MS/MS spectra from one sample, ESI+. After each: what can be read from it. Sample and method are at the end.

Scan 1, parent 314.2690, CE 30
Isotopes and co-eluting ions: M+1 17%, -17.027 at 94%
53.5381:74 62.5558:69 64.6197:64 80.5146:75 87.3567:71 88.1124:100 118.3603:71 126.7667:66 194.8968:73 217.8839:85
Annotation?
Composition C18H36NO3+; not identified further. Much of the strong signal is not assigned to this ion. tR 3.6 min.

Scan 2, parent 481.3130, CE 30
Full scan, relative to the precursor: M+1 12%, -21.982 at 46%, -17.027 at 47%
59.0603:6 133.0862:3 339.2845:4 344.8127:4 355.2028:4 421.2918:54[C23H42NaO5+ loss of C2H4O2] 421.3565:5 475.2464:4 481.3147:100[C25H46NaO7+ (precursor)]
Best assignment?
[M+Na]+ of C25H46O7; a weak lead is CCCCCCCCCCCCCCCC(CC(=O)OC(CO)COC(C)=O)OC(C)=O or something close to it. This scan alone may not settle the call. (p = 0.51). tR 3.7 min.
Structure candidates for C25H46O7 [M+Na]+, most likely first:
15% CCCCCCCCCCCCCCCC(CC(=O)OC(CO)COC(C)=O)OC(C)=O
85% none of these

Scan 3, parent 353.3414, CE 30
69.0699:72[C5H9+] 83.0852:41[C6H11+] 95.0852:51[C7H11+] 97.1012:50[C7H13+] 109.1005:100[C8H13+] 111.1172:46[C8H15+] 123.0800:49[C8H11O+] 123.1167:66[C9H15+] 137.1325:34[C10H17+] 151.1479:53[C11H19+]
Best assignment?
C23H45O2+; most likely C23H44O2 as [M+H]+. No structure assigned. (p = 0.83) The spectrum may be mixed. tR 3.6 min.

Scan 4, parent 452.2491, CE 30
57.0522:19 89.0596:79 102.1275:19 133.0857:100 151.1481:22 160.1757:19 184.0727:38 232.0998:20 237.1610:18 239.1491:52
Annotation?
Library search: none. Formula: undetermined. Low-mass fragments fit 151.1481 C11H19+, 133.0857 C6H13O3+, 102.1275 C6H16N+, 89.0596 C4H9O2+. The spectrum may be mixed. tR 3.6 min.

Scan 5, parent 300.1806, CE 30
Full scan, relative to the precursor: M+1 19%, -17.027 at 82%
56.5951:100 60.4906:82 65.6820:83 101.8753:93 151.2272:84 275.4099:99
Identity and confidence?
Ion formula probably C15H26NO5+. This scan alone may not settle the call. Much of the strong signal is not assigned to this ion. tR 3.6 min.

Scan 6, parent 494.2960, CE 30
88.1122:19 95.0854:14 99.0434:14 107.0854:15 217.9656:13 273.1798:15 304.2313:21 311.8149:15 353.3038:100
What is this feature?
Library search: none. Formula: undetermined. Low-mass fragments fit 107.0854 C8H11+, 95.0854 C7H11+, 88.1122 C5H14N+. The spectrum may be mixed. tR 3.6 min.

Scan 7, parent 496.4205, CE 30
59.0603:30 72.0807:93 88.1118:32 89.0595:100 133.0858:83 177.1128:30 239.1503:17 283.1753:31[C12H27O7+] 327.2887:44 355.2839:30
What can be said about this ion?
Ion formula probably C26H58NO7+. This scan alone may not settle the call. (p = 0.90) The spectrum may be mixed. tR 3.6 min.

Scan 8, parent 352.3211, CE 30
69.0699:46[C5H9+] 83.0852:52[C6H11+] 95.0855:44[C7H11+] 97.1008:40[C7H13+] 109.1011:71[C8H13+] 111.1167:50[C8H15+] 123.0802:32[C8H11O+] 123.1165:100[C9H15+] 137.1322:41[C10H17+] 151.1483:47[C11H19+]
What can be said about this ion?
C22H42NO2+; most likely C22H38O2 as [M+NH4]+. No structure assigned. (p = 0.82) The spectrum may be mixed. tR 3.6 min.

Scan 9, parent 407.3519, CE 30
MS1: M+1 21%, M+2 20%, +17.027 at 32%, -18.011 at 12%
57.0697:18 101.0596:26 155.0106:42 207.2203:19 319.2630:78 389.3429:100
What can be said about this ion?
Ion formula probably C26H47O3+. This scan alone may not settle the call. tR 3.6 min.

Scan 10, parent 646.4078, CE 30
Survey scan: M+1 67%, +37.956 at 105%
70.8302:6 71.3983:7 96.9753:7 184.0733:100[C5H15NO4P+] 625.2944:8
Best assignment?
Ion formula probably C33H61NO9P+. tR 3.7 min.

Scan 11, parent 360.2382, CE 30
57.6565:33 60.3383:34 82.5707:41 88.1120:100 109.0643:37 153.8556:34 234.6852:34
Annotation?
Ion formula probably C18H34NO6+. This scan alone may not settle the call. Much of the strong signal is not assigned to this ion. The spectrum may be mixed. tR 3.6 min.

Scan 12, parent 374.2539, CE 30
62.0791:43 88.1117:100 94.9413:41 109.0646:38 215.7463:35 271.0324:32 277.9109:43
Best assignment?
Ion formula probably C19H36NO6+. This scan alone may not settle the call. The spectrum may be mixed. tR 3.6 min.

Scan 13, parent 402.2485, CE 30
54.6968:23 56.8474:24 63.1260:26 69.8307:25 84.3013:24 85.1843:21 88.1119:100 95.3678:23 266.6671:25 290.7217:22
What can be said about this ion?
Ion formula probably C20H36NO7+. This scan alone may not settle the call. Much of the strong signal is not assigned to this ion. The spectrum may be mixed. tR 3.7 min.

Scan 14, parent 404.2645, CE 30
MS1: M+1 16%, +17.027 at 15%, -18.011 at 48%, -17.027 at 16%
88.1120:100[C5H14N+] 97.0649:59[C6H9O+] 99.0438:49[C5H7O2+] 115.0749:41[C6H11O2+] 241.0112:31
Identity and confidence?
Ion formula probably C20H38NO7+. This ion alone may not settle the call. (p = 0.74). tR 3.6 min.

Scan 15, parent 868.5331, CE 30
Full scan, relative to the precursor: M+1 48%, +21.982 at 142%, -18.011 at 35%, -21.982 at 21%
104.1066:2 184.0731:100[C5H15NO4P+] 185.0781:3 868.5404:4[C46H79NO12P+ (precursor)]
Identity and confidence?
Ion formula probably C46H79NO12P+. (p = 0.69). tR 3.7 min.

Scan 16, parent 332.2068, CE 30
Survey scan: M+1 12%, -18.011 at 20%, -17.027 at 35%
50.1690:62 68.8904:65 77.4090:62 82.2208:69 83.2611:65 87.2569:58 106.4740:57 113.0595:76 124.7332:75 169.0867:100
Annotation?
Ion formula probably C16H30NO6+. This scan alone may not settle the call. Much of the strong signal is not assigned to this ion. tR 3.6 min.

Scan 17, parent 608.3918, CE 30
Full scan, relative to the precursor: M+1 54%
102.0915:4[C5H12NO+] 139.9831:4 184.0731:100[C5H15NO4P+] 208.0757:3 219.2582:3 442.1667:4 467.3314:4 608.3889:8[C30H59NO9P+ (precursor)]
Which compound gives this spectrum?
A weak lead: PC 22:1;O, C30H59NO9P, [M]+. (p = 0.55). tR 3.7 min.

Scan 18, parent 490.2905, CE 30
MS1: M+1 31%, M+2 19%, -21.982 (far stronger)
88.1120:7[C5H14N+] 97.0645:2 120.9661:5 145.9983:3 195.0032:5[C3H9NaO6P+] 327.2890:16[C20H39O3+ loss of C2H7NNaO4P] 429.2370:16[C20H39NaO6P+ loss of C2H7NO] 447.2480:100[C20H41NaO7P+ loss of C2H5N] 448.2539:7 490.2937:9[C22H46NNaO7P+ (precursor)]
Best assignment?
A weak lead: LPE 17:0, C22H46NO7P, [M+Na]+. (p = 0.96). tR 3.6 min.

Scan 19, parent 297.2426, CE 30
59.0881:61 69.0699:55[C5H9+] 109.1008:100[C8H13+ loss of C10H20O3] 111.1169:61[C8H15+ loss of C10H18O3] 123.0797:68[C8H11O+ loss of C10H22O2] 149.1324:91[C11H17+ loss of C7H16O3] 297.2414:78[C18H33O3+ (precursor)]
What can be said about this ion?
Ion formula probably C18H33O3+. (p = 0.80) The spectrum may be mixed. tR 3.6 min.
Structure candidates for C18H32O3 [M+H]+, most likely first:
7% CCOC1(C(=O)C2CC(C)(C)OC2(C)C)CCCC(C)C1
6% 2,2-bis(3,5-dimethylcyclohexyl)-2-hydroxyacetic acid, CC1CC(C)CC(C(O)(C(=O)O)C2CC(C)CC(C)C2)C1
3% CCC(=O)C(C)=CC(C)CC(C)(CC(C)CC)OC(C)=O (in silico)
84% none of these

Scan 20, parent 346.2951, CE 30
76.0392:94[C2H6NO2+] 81.0698:61[C6H9+] 83.0857:58[C6H11+] 95.0856:100[C7H11+] 97.0643:42[C6H9O+] 113.0601:51[C6H9O2+] 118.0499:75[C4H8NO3+] 123.0806:58[C8H11O+] 133.8414:37 196.8098:38
Annotation?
Ion formula probably C19H40NO4+. (p = 0.65) The spectrum may be mixed. tR 3.6 min.

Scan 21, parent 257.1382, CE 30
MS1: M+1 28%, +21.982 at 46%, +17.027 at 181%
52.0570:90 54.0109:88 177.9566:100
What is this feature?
Ion formula probably C13H21O5+. This ion alone may not settle the call. tR 3.6 min.

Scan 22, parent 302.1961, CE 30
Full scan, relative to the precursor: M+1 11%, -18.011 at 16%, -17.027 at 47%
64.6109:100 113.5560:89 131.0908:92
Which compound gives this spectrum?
Ion formula probably C15H28NO5+. This scan alone may not settle the call. tR 3.6 min.

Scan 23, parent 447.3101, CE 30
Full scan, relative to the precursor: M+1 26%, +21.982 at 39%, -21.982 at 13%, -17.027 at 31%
59.0603:14 88.1121:29 95.0852:53[C7H11+] 127.0761:10[C7H11O2+] 137.1327:11[C10H17+] 303.2318:100[C20H31O2+ loss of C7H12O3]
What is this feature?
Ion formula probably C27H43O5+. (p = 0.85). tR 3.6 min.
Structure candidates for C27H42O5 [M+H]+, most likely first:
8% CC(C)=CCCC(C)C1CCC(C)c2c1cc(C)c(OC1OC(C)C(O)C(O)C1C)c2O
4% CC(C)CCCC(C)C1CCC2C(=CC(=O)OC3(C)CCC(O)CC3=O)C(=O)CCC21C
88% none of these

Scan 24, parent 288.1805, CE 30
53.9752:10 73.9943:10 88.0756:50[C4H10NO+] 106.0860:100[C4H12NO2+ loss of C10H14O3] 227.2016:29 270.2786:15
Best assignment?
Ion formula probably C14H26NO5+. This ion alone may not settle the call. (p = 0.59) The spectrum may be mixed. tR 3.7 min.

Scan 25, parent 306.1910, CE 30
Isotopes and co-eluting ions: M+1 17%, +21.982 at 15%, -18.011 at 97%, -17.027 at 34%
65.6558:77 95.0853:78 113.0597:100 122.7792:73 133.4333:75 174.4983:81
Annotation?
Composition C14H28NO6+; not identified further. This scan alone may not settle the call. Much of the strong signal is not assigned to this ion. tR 3.6 min.

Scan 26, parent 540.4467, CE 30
84.0806:18 89.0596:26 102.0911:100 123.1165:49[C9H15+] 133.0858:24 202.1072:38[C9H16NO4+] 284.1863:21 284.6847:17 334.7276:30 485.2858:19
Best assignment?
Composition C28H62NO8+; not identified further. Class: Organooxygen compounds. This scan alone may not settle the call. (p = 0.97) The spectrum may be mixed. tR 3.6 min.

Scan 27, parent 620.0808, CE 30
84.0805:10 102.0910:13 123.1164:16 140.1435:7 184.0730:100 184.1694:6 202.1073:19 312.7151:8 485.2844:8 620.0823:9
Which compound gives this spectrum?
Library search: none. Formula: undetermined. Low-mass fragments fit 140.1435 C9H18N+, 123.1164 C9H15+, 102.0910 C5H12NO+, 84.0805 C5H10N+. The spectrum may be mixed. tR 3.7 min.

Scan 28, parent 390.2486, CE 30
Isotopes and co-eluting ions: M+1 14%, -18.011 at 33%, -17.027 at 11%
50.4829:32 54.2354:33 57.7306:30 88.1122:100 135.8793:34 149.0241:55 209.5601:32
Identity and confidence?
Ion formula probably C19H36NO7+. This scan alone may not settle the call. Much of the strong signal is not assigned to this ion. tR 3.6 min.

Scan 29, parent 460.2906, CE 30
59.0602:28 88.1120:48 90.0941:18 113.0596:18[C6H9O2+] 119.0857:100[C9H11+] 123.0801:21[C8H11O+] 135.0799:25[C9H11O+] 411.2481:22
Which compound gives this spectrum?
Ion formula probably C23H42NO8+. This spectrum alone may not be enough to confirm it. (p = 0.51) The spectrum may be mixed. tR 3.6 min.

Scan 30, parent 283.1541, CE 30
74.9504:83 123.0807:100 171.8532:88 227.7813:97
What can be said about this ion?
Ion formula probably C15H23O5+. This scan alone may not settle the call. Much of the strong signal is not assigned to this ion. The spectrum may be mixed. tR 3.6 min.

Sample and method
Organism: Caenorhabditis elegans
Acquired on: Thermo Orbitrap ID-X Tribrid
Medium: NGM plates with OP50, 51 mM NaCl
Material: whole worms (day 1 adults)
Time: day 1 adult
Method: positive mode lipidomics, C18
Genotype: wild type
This injection: sample source: C.Elegans tissue
Dataset: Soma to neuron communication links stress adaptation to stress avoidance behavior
